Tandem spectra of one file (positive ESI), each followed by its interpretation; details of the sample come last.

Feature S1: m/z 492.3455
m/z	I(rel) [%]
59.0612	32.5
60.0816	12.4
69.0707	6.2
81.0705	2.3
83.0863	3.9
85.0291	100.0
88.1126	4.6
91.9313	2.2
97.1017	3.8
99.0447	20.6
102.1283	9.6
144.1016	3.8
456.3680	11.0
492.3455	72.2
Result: By mass alone: 102.1283 C6H16N+, 85.0291 C4H5O2+, 69.0707 C5H9+, 60.0816 C3H10N+, 59.0612 C2H7N2+. Possible markers: 85.0291 (the acylcarnitine marker). No formula scored well. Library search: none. RT = 3.4 min

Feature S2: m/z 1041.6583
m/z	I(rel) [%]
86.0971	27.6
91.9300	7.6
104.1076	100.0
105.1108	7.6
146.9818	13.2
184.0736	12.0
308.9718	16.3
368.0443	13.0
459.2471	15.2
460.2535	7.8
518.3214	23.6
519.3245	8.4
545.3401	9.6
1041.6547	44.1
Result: By mass alone: 104.1076 C5H14NO+, 86.0971 C5H12N+. Possible markers: 104.1076 (choline). No formula scored well. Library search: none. RT = 4.0 min

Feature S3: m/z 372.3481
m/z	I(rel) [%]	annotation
57.0710	4.4	C4H9+
59.0614	6.3
70.0661	16.2	C4H8N+
71.0865	6.9	C5H11+
88.0764	100.0	C4H10NO+
91.9295	15.6
97.1021	3.9
106.0866	24.9	C4H12NO2+
111.0450	5.1	C6H7O2+
129.0550	6.1	C6H9O3+
266.0650	3.4
282.8301	4.1
311.2950	28.7	C20H39O2+ loss of C2H7NO
372.3488	54.2	C22H46NO3+ precursor
Result: Best ion formula, uncertain: C22H46NO3+. Confidence 0.80. RT = 5.5 min.
Chance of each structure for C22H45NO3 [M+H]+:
- N,N-bis(2-hydroxyethyl)octadecanamide, CCCCCCCCCCCCCCCCCC(=O)N(CCO)CCO 0.14
- 2-(2-hydroxyethylamino)ethyl octadecanoate, CCCCCCCCCCCCCCCCCC(=O)OCCNCCO 0.04
- other 0.82

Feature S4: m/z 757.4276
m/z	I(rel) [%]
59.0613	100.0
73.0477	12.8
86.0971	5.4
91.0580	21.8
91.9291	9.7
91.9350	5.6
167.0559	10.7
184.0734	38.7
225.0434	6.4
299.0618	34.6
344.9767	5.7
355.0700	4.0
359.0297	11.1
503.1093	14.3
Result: By mass alone: 86.0971 C5H12N+, 59.0613 C2H7N2+. No formula scored well. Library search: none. RT = 6.6 min

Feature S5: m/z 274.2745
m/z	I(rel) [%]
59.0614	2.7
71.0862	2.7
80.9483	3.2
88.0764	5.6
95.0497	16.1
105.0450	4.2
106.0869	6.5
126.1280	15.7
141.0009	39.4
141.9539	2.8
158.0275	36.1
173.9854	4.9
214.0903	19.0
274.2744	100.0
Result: Ion formula C16H36NO2+; adduct and structure open. RT = 7.4 min

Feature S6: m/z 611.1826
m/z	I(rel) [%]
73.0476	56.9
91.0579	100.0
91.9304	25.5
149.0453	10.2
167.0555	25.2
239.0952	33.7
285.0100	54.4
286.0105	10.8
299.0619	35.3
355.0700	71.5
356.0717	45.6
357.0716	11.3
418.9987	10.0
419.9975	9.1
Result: Reads as siloxane background ion. Confidence 0.95. RT = 12.6 min

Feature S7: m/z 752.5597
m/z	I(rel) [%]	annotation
67.0551	27.8	C5H7+
69.0707	12.2	C5H9+
79.0550	22.2	C6H7+
81.0706	23.7	C6H9+
88.1128	51.9	C5H14N+
91.0549	25.6	C7H7+
93.0707	19.0	C7H9+
95.0861	22.5	C7H11+
105.0704	15.9	C8H9+
119.0859	15.7	C9H11+
294.3155	15.2	C20H40N+
361.2738	100.0	C23H37O3+
362.2772	17.9
392.2927	46.0	C20H43NO4P+
Result: Tentatively the lipid PE O-38:5 (C43H78NO7P, [M+H]+). Confidence 0.57. RT = 13.5 min

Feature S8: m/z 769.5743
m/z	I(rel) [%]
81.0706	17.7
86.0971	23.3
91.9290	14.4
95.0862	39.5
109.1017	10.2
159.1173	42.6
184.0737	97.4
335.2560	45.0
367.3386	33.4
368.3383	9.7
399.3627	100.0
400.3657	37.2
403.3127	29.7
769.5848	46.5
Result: By mass alone: 109.1017 C8H13+, 95.0862 C7H11+, 86.0971 C5H12N+, 81.0706 C6H9+. No formula scored well. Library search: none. RT = 16.3 min

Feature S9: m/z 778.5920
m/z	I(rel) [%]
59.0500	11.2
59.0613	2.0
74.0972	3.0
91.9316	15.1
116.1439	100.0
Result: By mass alone: 116.1439 C7H18N+, 59.0500 C3H7O+. No formula scored well. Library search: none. RT = 17.5 min

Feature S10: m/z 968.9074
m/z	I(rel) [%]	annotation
69.0707	11.4	C5H9+
71.0864	3.5
81.0706	11.5	C6H9+
83.0863	11.6	C6H11+
88.1128	100.0	C5H14N+
91.9307	14.3
95.0862	14.1	C7H11+
97.1020	6.3	C7H13+
109.1008	3.1
111.1170	4.3	C8H15+
184.8341	3.1
669.6195	10.6	C45H81O3+
671.6318	35.7	C45H83O3+
672.6359	6.1
Result: Best ion formula, uncertain: C63H118NO5+. This ion alone may not settle the call. Confidence 0.66. RT = 17.5 min

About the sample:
Sample origin: Homo sapiens
Acquired on: Q-Exactive
Preparation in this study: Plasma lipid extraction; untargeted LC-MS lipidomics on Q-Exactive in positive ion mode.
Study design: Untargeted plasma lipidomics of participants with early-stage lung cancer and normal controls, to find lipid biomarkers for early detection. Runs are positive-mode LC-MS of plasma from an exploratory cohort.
Material: plasma
Clinical group: early-stage lung cancer
Method: positive mode LC-MS, Q-Exactive
Project: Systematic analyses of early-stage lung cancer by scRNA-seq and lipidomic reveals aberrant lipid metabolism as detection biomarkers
